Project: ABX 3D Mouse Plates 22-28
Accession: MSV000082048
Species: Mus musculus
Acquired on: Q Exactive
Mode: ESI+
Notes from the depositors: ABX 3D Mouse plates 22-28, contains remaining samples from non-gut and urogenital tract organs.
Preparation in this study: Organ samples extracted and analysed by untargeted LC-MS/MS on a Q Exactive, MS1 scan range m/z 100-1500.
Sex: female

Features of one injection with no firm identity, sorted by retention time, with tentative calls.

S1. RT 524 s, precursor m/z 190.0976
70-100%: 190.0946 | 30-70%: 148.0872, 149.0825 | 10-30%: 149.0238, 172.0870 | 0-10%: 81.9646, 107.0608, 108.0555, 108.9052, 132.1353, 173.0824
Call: Mass differences fit H2O to 172.0870, C2H2O to 148.0872. By mass alone: 172.0870 C10H10N3+, 149.0825 C7H9N4+, 148.0872 C8H10N3+, 108.0555 C5H6N3+, 107.0608 C6H7N2+. No confident formula. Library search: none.

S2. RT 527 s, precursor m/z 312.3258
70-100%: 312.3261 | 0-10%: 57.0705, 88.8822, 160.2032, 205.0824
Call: Composition C20H42NO+; not identified further.

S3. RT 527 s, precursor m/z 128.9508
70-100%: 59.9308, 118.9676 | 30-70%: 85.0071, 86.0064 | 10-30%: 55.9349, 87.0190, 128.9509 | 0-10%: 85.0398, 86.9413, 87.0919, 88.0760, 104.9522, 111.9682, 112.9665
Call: Reads as inorganic or metal-containing ion. (p = 0.80)

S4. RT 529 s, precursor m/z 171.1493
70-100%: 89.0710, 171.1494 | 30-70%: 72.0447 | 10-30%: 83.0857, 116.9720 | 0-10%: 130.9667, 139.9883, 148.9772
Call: [M+H]+ of C9H18N2O; best candidate, uncertain: 3-Cyclohexyl-1,1-dimethylurea, CN(C)C(=O)NC1CCCCC1. (p = 0.58).
Peaks: 171.1494 C9H19N2O+ precursor | 89.0710 C3H9N2O+ (C6H10 lost) | 83.0857 C6H11+ (C3H8N2O lost) | 72.0447 C3H6NO+ (C6H13N lost)
Candidates for C9H18N2O [M+H]+, with the chance of each: 58% 3-Cyclohexyl-1,1-dimethylurea, CN(C)C(=O)NC1CCCCC1 | 42% other

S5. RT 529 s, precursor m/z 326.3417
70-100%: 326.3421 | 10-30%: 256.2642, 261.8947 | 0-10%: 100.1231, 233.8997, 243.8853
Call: Tentative composition C21H44NO+. This scan alone may not settle the call.

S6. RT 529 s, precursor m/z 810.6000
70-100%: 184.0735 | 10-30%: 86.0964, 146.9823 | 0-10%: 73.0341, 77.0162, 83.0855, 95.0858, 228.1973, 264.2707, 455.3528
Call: Ion C46H85NO8P+, likely [M+H]+ of C46H84NO8P; structure open. This scan alone may not settle the call. (p = 0.88).
Peaks: 455.3528 C30H47O3+ | 184.0735 C5H15NO4P+ | 95.0858 C7H11+ | 86.0964 C5H12N+ | 83.0855 C6H11+

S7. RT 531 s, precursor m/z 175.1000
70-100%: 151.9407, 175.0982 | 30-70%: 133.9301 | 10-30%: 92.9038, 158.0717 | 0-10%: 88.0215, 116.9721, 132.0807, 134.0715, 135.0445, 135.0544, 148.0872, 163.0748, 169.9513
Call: By mass alone: 148.0872 C8H10N3+, 134.0715 C7H8N3+, 132.0807 C9H10N+. No confident formula. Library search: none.

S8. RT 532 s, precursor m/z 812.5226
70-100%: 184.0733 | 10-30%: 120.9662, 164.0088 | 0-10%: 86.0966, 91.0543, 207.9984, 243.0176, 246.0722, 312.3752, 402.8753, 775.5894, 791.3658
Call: Tentative composition C47H75NO8P+. (p = 0.78).
Peaks: 184.0733 C5H15NO4P+ | 91.0543 C7H7+ | 86.0966 C5H12N+

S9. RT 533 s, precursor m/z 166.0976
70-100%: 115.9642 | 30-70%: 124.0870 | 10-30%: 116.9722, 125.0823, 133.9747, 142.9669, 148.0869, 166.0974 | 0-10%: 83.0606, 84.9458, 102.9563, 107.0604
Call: Tentative composition C8H12N3O+. This scan alone may not settle the call. Much of the strong signal is not assigned to this ion.

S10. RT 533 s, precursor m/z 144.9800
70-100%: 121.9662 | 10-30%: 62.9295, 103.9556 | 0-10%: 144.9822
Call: Reads as inorganic or metal-containing ion. This scan alone may not settle the call. (p = 0.78)

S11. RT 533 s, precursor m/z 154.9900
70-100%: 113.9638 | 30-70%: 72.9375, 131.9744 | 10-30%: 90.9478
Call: Reads as inorganic or metal-containing ion. (p = 0.80)

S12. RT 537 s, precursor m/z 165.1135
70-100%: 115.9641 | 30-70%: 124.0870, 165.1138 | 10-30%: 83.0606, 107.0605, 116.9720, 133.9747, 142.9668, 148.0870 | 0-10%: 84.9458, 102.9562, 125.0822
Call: Composition C8H13N4+; not identified further. This scan alone may not settle the call. Much of the strong signal is not assigned to this ion.

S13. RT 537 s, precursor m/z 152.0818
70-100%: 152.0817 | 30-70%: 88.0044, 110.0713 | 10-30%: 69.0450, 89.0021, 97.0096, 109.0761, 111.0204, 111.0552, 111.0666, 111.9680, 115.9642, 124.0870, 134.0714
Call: Tentative composition C7H10N3O+.

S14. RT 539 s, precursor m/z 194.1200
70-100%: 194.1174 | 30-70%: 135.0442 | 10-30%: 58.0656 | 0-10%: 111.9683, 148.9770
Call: Ion C11H16NO2+, likely [M+H]+ of C11H15NO2; structure open. (p = 0.87).
Peaks: 194.1174 C11H16NO2+ precursor | 135.0442 C8H7O2+ (C3H9N lost) | 58.0656 C3H8N+ (C8H8O2 lost)
Candidates for C11H15NO2 [M+H]+, with the chance of each: 35% Butyl 4-aminobenzoate, CCCCOC(=O)c1ccc(N)cc1 | 4% pentyl pyridine-4-carboxylate, CCCCCOC(=O)c1ccncc1 | 61% other

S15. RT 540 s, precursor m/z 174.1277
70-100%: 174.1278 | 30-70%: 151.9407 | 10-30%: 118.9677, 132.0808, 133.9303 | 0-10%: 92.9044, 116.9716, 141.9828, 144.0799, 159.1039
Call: Composition C12H16N+; not identified further. This scan alone may not settle the call.
